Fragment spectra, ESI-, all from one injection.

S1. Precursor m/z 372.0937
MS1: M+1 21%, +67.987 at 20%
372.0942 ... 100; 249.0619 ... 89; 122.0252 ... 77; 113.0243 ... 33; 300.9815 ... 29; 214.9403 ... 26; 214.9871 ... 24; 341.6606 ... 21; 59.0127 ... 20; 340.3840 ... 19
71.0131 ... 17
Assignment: No formula scored well. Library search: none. Observed at 4.5 min. Collision energy 40.

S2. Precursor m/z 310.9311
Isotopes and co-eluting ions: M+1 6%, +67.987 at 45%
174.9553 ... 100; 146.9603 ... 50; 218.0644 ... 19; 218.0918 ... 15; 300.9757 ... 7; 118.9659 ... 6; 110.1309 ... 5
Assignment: Likely inorganic or metal-containing ion. Observed at 4.5 min. Collision energy 40.

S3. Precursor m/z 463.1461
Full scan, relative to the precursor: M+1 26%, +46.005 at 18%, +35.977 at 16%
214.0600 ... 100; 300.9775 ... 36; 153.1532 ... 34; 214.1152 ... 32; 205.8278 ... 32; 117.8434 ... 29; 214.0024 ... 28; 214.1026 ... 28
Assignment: Tentative composition C19H27O13-. This scan alone may not settle the call. Much of the strong signal is not assigned to this ion. Observed at 4.5 min. Collision energy 40.

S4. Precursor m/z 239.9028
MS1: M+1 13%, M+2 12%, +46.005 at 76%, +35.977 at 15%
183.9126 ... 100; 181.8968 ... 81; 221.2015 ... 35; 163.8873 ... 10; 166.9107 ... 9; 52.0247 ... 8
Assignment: Likely inorganic or metal-containing ion. Observed at 4.5 min. Collision energy 40.

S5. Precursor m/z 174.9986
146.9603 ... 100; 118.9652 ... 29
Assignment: Likely inorganic or metal-containing ion. The spectrum may be mixed. Observed at 4.5 min. Collision energy 40.

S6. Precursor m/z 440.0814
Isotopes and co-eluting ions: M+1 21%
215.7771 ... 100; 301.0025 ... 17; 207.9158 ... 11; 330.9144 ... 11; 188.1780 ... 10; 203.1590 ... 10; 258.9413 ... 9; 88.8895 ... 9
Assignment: Likely inorganic or metal-containing ion. Observed at 4.5 min. Collision energy 40.

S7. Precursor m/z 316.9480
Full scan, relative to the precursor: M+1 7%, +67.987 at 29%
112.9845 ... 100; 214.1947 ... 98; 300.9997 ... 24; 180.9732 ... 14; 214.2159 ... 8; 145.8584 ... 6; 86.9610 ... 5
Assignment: Likely inorganic or metal-containing ion. This scan alone may not settle the call. Observed at 4.5 min. Collision energy 40.

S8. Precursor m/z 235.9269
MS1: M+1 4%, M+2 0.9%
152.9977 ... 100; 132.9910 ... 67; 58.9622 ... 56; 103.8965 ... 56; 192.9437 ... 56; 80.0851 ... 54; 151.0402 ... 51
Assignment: Likely inorganic or metal-containing ion. This scan alone may not settle the call. Observed at 4.5 min. Collision energy 40.

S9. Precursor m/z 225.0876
89.0234 ... 100 <C3H5O3->; 179.0570 ... 41 <C9H9NO3-•>; 112.9855 ... 37; 71.0132 ... 33 <C3H3O2->; 59.0130 ... 26 <C2H3O2->; 131.0130 ... 23; 111.0060 ... 22; 225.0875 ... 20 <C10H13N2O4- precursor>; 142.9921 ... 20; 197.0464 ... 19
130.9927 ... 19; 181.0988 ... 19
Assignment: Likely formula C10H14N2O4 ([M-H]-, ion C10H13N2O4-). This scan alone may not settle the call. The spectrum may be mixed. Observed at 4.5 min. Collision energy 40.

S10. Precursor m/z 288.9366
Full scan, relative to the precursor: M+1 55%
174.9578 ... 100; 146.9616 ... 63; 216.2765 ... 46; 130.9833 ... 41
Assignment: Likely inorganic or metal-containing ion. Observed at 4.5 min. Collision energy 40.

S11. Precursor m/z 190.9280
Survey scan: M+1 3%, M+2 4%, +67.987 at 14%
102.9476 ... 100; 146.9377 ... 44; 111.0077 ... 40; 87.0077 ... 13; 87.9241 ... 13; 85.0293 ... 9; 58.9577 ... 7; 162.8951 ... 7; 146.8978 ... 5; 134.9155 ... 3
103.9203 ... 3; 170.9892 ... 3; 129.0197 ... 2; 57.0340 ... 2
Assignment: Likely inorganic or metal-containing ion. Observed at 4.5 min. Collision energy 40.

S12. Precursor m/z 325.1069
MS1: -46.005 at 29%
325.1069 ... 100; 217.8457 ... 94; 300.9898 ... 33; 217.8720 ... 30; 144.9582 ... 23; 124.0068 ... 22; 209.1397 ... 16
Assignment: Tentative composition C11H21N2O7S-. This scan alone may not settle the call. Much of the strong signal is not assigned to this ion. Observed at 4.5 min. Collision energy 40.

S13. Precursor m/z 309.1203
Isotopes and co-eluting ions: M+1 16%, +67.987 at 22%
309.1181 ... 100 <C12H21O9- precursor>; 59.0131 ... 24 <C2H3O2->; 146.0830 ... 21; 71.0134 ... 15 <C3H3O2->; 301.0027 ... 15; 89.0238 ... 12 <C3H5O3->; 147.0663 ... 10 <C6H11O4->; 104.9539 ... 9; 101.0241 ... 8 <C4H5O3->; 143.0362 ... 5
Assignment: Tentative composition C12H21O9-. This scan alone may not settle the call. Observed at 4.5 min. Collision energy 40.
Possible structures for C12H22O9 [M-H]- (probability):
- CC1OC(C)(OC2OC(CO)C(O)C(O)C2O)C(O)C1O (0.10)
- OCC1OC(OC2CC(O)C(O)OC2CO)C(O)CC1O (0.06)
- OCC1OC(OCC2CC(O)C(O)CO2)C(O)C(O)C1O (0.05)
- CC1OCC(OC2OC(CO)C(O)C(O)C2O)C(O)C1O (0.05)
- CC1OC(CO)C(O)C1OC1OC(CO)C(O)C(O)C1O (0.05)
- something else (0.69)

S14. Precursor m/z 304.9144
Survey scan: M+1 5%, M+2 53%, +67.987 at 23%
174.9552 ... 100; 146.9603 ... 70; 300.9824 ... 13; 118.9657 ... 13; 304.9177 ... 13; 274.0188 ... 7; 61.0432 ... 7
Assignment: Likely inorganic or metal-containing ion. Observed at 4.5 min. Collision energy 40.

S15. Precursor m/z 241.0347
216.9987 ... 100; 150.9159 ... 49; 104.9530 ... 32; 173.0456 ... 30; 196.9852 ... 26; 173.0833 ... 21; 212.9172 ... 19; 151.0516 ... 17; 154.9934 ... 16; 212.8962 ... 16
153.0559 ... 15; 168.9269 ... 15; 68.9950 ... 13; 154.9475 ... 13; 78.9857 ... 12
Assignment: Likely inorganic or metal-containing ion. This scan alone may not settle the call. The spectrum may be mixed. Observed at 4.5 min. Collision energy 40.

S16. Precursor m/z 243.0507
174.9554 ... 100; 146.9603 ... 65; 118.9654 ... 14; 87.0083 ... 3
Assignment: Likely inorganic or metal-containing ion. The spectrum may be mixed. Observed at 4.5 min. Collision energy 40.

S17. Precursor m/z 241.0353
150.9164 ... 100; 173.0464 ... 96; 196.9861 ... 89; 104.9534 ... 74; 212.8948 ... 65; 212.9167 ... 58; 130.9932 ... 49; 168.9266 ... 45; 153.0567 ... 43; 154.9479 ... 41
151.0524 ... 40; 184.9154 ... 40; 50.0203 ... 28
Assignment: Likely inorganic or metal-containing ion. The spectrum may be mixed. Observed at 4.5 min. Collision energy 40.

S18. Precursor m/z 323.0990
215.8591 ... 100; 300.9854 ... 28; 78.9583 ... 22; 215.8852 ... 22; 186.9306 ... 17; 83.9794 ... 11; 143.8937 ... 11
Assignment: The ion is C12H19O10-. This scan alone may not settle the call. Much of the strong signal is not assigned to this ion. The spectrum may be mixed. Observed at 4.5 min. Collision energy 40.

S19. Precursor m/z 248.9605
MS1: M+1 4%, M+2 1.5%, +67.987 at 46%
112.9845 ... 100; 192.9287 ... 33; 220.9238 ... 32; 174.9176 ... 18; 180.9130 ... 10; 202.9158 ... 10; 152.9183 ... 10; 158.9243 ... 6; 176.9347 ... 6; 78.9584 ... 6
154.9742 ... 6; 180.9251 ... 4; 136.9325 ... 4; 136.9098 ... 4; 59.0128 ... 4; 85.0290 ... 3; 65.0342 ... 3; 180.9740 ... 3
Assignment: Likely inorganic or metal-containing ion. Observed at 4.5 min. Collision energy 40.

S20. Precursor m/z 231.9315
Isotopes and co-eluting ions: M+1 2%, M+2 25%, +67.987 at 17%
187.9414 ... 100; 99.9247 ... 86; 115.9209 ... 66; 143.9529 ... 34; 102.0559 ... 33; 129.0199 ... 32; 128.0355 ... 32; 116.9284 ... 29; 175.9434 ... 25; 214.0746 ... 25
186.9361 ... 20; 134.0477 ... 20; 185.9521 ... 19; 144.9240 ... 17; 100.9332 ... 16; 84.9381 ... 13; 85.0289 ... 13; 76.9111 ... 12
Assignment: Likely inorganic or metal-containing ion. Observed at 4.5 min. Collision energy 40.

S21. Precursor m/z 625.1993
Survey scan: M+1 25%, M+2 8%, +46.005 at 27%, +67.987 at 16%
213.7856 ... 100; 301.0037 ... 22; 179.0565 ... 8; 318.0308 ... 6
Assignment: The ion is C25H37O18-. This scan alone may not settle the call. Much of the strong signal is not assigned to this ion. Observed at 4.5 min. Collision energy 40.

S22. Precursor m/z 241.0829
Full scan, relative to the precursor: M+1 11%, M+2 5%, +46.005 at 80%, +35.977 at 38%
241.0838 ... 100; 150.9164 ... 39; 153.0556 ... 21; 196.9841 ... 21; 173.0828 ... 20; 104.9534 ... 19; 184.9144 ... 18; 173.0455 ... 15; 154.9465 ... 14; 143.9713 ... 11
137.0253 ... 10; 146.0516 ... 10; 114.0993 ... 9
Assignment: Likely inorganic or metal-containing ion. This scan alone may not settle the call. Observed at 4.5 min. Collision energy 40.

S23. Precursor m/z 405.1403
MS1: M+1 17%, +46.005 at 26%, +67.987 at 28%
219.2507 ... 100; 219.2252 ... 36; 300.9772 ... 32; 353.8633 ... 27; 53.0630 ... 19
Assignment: Tentative composition C17H25O11-. Much of the strong signal is not assigned to this ion. Observed at 4.5 min. Collision energy 40.

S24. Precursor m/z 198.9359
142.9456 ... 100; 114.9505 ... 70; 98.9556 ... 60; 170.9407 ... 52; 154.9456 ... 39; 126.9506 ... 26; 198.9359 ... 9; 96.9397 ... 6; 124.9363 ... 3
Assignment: Likely inorganic or metal-containing ion. Observed at 4.5 min. Collision energy 40.

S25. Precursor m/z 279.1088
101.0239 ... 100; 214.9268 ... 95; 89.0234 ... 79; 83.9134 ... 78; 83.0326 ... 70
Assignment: Tentative composition C11H19O8-. Much of the strong signal is not assigned to this ion. The spectrum may be mixed. Observed at 4.5 min. Collision energy 40.

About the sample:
Organism: Triticum aestivum
Mass spectrometer: Thermo Q Exactive HF-X Orbitrap
Sample metadata: strain: Zhoumai 22; method: negative polarity, C18; material: grain; extract: 80% methanol; chromatography: Reversed phase; Thermo Hypersil GOLD C18 (100 x 2.1mm, 1.9um); cultivar: ZM22
Study: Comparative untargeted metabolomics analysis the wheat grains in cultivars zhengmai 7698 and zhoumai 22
